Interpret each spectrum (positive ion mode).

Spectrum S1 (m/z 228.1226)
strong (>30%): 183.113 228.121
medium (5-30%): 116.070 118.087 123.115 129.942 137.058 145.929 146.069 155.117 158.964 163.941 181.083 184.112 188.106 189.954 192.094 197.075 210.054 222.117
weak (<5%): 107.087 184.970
Best ion formula, uncertain: C9H19NNaO4+. This ion alone may not settle the call. RT = 0.9 min

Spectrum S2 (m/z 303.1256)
strong (>30%): 137.060 [C8H9O2+]
medium (5-30%): 105.033 [C7H5O+] 111.082 122.035 129.098 132.076 138.064 143.117 146.100 151.073 [C9H11O2+] 156.072 163.038 [C9H7O3+] 181.060 192.018 197.064 231.165 239.075 241.087 [C15H13O3+ (loss of C2H6O2)] 273.113 [C16H17O4+ (loss of CH2O)] 284.183 285.279 301.105
Best ion formula, uncertain: C17H19O5+. RT = 2.2 min

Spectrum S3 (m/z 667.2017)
strong (>30%): 353.080
medium (5-30%): 97.063 111.078 [C5H12NaO+] 135.042 149.059 [C9H9O2+] 157.082 [C6H14NaO3+] 179.002 181.095 209.127 224.094 261.129 350.230 351.199 354.081 355.078 362.090 386.040 417.726 513.168 520.177 542.202 665.355
Best ion formula, uncertain: C32H36NaO14+. A better scan would help confirm this. RT = 5.4 min

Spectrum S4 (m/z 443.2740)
strong (>30%): 195.121 [C8H19O5+] 363.311 [C20H43O5+ (loss of HPO3)]
medium (5-30%): 133.086 [C6H13O3+] 169.206 177.116 189.100 196.126 201.095 213.116 213.217 230.023 257.247 [C16H33O2+] 258.249 275.182 [C14H27O5+] 323.259 364.315 365.324 382.336 395.233 440.749 441.263 441.322
[M+H]+ of C20H43O8P; a weak lead is CCCCCCCCCCCCOCCOCCOCCOCCOP(=O)(O)O or something close to it. A better scan would help confirm this. RT = 6.3 min.
Chance of each structure for C20H43O8P [M+H]+: CCCCCCCCCCCCOCCOCCOCCOCCOP(=O)(O)O, p=0.62; not listed, p=0.38

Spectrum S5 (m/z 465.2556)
strong (>30%): 385.293 [C20H42NaO5+ (loss of HPO3)] 386.294
medium (5-30%): 257.258 283.179 451.367 463.295
weak (<5%): 110.105 121.065 129.102 134.090 177.109 [C8H17O4+] 221.144 247.234 273.181 301.270 306.249 362.226 368.279 383.309 387.298 395.261 437.216
[M+Na]+ of C20H43O8P; a weak lead is CCCCCCCCCCCCOCCOCCOCCOCCOP(=O)(O)O or something close to it. This ion alone may not settle the call. RT = 6.3 min

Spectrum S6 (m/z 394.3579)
strong (>30%): 195.122 [C8H19O5+] 377.328 [C21H45O5+ (loss of NH3)]
medium (5-30%): 108.075 133.086 147.104 162.908 163.096 [C7H15O4+] 164.101 173.937 177.111 178.126 196.130 211.035 227.233 271.269 274.164 311.256 312.259 342.155 355.195 378.330 379.334
Likely formula C21H44O5 ([M+NH4]+, ion C21H48NO5+). RT = 6.6 min.
Chance of each structure for C21H44O5 [M+NH4]+: 2-[2-[2-(2-tridecoxyethoxy)ethoxy]ethoxy]ethanol, CCCCCCCCCCCCCOCCOCCOCCOCCO, p=0.10; not listed, p=0.90

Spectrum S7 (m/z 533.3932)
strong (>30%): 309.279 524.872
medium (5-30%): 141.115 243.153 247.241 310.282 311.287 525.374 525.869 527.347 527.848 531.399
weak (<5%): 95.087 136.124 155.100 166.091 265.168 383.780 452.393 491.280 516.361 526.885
Best ion formula, uncertain: C31H53N2O5+. RT = 7.5 min

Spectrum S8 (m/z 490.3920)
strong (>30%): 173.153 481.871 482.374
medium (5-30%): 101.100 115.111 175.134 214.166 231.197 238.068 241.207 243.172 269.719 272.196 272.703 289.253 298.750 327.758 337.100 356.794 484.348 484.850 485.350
Best ion formula, uncertain: C30H52NO4+. A better scan would help confirm this. Much of the strong signal is not assigned to this ion. RT = 8.0 min

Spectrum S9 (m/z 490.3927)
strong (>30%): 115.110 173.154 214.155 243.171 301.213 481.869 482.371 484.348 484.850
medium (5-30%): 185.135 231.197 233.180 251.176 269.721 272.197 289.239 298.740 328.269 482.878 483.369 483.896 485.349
Best ion formula, uncertain: C30H52NO4+. A better scan would help confirm this. RT = 8.1 min

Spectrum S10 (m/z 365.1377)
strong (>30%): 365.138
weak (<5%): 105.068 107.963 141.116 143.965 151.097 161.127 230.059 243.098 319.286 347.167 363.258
Best ion formula, uncertain: C20H22NaO5+. A better scan would help confirm this. RT = 9.3 min

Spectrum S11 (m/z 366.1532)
strong (>30%): 197.925 243.096 [C13H16NaO3+]
Best ion formula, uncertain: C16H25NNaO7+. This ion alone may not settle the call. RT = 9.6 min

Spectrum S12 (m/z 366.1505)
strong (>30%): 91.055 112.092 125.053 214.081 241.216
Best ion formula, uncertain: C16H25NNaO7+. This ion alone may not settle the call. RT = 9.7 min

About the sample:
Organism or sample type: Homo sapiens
Mass spectrometer: maXis
Material: skin swab
Dataset: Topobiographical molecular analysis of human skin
